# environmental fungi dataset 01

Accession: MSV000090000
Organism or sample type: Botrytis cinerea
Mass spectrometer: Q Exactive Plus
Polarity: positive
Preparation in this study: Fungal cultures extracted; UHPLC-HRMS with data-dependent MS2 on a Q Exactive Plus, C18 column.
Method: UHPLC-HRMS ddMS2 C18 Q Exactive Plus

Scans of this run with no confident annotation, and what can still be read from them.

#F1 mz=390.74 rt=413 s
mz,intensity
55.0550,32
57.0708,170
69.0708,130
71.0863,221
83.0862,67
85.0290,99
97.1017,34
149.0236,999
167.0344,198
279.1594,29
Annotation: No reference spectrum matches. Formula: undetermined. By mass alone: 85.0290 C4H5O2+, 83.0862 C6H11+.

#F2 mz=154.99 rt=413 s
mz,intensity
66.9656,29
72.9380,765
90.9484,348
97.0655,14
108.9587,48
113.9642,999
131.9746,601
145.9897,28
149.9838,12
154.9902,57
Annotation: Reads as inorganic or metal-containing ion.

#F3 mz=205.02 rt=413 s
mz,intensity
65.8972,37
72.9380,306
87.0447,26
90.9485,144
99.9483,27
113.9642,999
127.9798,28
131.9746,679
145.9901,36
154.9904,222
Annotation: Reads as inorganic or metal-containing ion.

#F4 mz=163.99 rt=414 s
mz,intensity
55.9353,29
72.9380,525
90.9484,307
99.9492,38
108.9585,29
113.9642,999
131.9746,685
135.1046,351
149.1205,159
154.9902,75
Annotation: Reads as inorganic or metal-containing ion.

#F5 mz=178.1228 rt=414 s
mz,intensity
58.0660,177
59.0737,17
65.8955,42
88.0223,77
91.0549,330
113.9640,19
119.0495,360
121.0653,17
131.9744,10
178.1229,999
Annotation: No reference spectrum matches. Formula: undetermined. By mass alone: 91.0549 C7H7+. Commonly read as 91.0549 (benzyl or tropylium), though other structures fit.

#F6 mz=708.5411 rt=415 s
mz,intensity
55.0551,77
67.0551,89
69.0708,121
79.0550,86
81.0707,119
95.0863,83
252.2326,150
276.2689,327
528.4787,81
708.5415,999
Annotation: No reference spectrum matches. Formula: undetermined. By mass alone: 95.0863 C7H11+.

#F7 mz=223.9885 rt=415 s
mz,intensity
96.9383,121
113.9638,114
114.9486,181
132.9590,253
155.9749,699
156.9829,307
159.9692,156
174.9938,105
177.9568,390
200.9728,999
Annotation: Reads as inorganic or metal-containing ion.

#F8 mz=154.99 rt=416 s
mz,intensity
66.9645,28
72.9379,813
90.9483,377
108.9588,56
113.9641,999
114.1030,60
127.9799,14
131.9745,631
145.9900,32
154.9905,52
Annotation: Reads as inorganic or metal-containing ion.

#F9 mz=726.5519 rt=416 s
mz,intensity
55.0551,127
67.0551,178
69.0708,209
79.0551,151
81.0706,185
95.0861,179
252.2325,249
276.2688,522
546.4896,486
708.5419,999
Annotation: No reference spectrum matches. Formula: undetermined. By mass alone: 95.0861 C7H11+.

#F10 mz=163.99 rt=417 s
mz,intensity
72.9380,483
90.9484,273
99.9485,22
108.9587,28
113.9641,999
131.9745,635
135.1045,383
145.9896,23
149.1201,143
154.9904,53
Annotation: Reads as inorganic or metal-containing ion.

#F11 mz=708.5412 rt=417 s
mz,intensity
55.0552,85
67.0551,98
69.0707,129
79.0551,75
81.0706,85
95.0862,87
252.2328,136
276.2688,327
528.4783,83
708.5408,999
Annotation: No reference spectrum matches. Formula: undetermined. By mass alone: 95.0862 C7H11+.

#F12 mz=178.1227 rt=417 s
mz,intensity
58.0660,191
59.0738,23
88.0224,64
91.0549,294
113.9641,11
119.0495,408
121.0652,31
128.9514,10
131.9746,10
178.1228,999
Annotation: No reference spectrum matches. Formula: undetermined. By mass alone: 121.0652 C8H9O+, 91.0549 C7H7+. Commonly read as 91.0549 (benzyl or tropylium), though other structures fit.

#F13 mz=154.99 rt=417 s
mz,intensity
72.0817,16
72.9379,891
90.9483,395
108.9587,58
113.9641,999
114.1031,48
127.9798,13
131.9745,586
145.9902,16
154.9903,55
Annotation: Reads as inorganic or metal-containing ion.

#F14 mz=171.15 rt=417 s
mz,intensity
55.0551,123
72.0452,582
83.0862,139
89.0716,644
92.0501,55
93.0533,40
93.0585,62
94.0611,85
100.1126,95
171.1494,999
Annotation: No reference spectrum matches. Formula: undetermined. By mass alone: 100.1126 C6H14N+, 89.0716 C3H9N2O+.

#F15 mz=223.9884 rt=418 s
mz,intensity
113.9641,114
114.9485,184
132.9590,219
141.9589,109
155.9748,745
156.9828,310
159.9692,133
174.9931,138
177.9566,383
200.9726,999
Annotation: Reads as inorganic or metal-containing ion.

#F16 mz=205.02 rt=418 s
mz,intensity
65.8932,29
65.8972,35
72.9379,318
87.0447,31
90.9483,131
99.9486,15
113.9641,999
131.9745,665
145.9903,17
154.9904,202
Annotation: Reads as inorganic or metal-containing ion.

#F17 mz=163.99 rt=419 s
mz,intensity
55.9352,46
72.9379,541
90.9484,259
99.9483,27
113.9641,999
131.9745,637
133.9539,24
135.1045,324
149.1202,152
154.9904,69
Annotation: Reads as inorganic or metal-containing ion.

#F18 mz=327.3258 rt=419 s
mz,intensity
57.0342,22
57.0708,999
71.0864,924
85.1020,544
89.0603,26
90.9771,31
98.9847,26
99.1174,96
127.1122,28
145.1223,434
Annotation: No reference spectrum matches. Formula: undetermined. By mass alone: 145.1223 C8H17O2+, 99.1174 C7H15+.

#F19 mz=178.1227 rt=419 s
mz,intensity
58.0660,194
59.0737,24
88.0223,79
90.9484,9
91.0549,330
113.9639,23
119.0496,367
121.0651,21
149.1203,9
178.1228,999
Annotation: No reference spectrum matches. Formula: undetermined. By mass alone: 121.0651 C8H9O+, 91.0549 C7H7+. Commonly read as 91.0549 (benzyl or tropylium), though other structures fit.

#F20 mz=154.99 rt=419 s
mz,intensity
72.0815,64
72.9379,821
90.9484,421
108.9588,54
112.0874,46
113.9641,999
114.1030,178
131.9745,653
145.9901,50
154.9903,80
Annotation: Reads as inorganic or metal-containing ion.

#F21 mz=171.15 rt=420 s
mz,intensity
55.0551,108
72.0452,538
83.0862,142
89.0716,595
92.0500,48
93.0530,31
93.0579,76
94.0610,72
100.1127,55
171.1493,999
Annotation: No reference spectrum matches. Formula: undetermined. By mass alone: 100.1127 C6H14N+, 89.0716 C3H9N2O+, 83.0862 C6H11+.

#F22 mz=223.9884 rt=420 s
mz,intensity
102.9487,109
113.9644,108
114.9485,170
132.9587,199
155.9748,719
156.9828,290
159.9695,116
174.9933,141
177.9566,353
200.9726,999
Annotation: Reads as inorganic or metal-containing ion.

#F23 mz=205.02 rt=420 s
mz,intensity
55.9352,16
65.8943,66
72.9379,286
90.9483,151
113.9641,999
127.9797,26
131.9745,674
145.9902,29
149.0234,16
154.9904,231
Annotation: Reads as inorganic or metal-containing ion.

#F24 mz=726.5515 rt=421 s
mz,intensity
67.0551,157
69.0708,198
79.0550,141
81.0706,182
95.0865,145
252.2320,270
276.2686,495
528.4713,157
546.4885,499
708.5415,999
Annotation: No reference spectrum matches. Formula: undetermined.

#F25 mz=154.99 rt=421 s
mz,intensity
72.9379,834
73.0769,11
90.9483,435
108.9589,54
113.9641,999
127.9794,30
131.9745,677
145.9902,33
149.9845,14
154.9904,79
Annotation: Reads as inorganic or metal-containing ion.

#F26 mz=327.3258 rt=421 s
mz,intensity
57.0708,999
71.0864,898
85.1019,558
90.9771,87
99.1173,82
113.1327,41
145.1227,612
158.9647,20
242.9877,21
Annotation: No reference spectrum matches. Formula: undetermined. By mass alone: 145.1227 C8H17O2+, 99.1173 C7H15+.

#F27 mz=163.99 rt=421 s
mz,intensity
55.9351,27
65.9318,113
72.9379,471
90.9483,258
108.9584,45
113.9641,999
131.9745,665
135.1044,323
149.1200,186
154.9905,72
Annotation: Reads as inorganic or metal-containing ion.

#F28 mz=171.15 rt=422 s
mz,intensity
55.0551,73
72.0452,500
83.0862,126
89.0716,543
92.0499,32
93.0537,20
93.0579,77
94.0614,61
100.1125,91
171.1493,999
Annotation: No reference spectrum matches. Formula: undetermined. By mass alone: 100.1125 C6H14N+, 89.0716 C3H9N2O+, 83.0862 C6H11+.

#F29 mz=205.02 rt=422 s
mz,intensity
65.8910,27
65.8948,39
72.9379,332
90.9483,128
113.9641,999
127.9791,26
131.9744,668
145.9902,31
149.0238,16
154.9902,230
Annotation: Reads as inorganic or metal-containing ion.

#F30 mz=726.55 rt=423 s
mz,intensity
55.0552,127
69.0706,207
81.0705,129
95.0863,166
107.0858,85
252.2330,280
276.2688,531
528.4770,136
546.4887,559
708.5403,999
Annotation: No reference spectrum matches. Formula: undetermined. By mass alone: 107.0858 C8H11+, 81.0705 C6H9+.
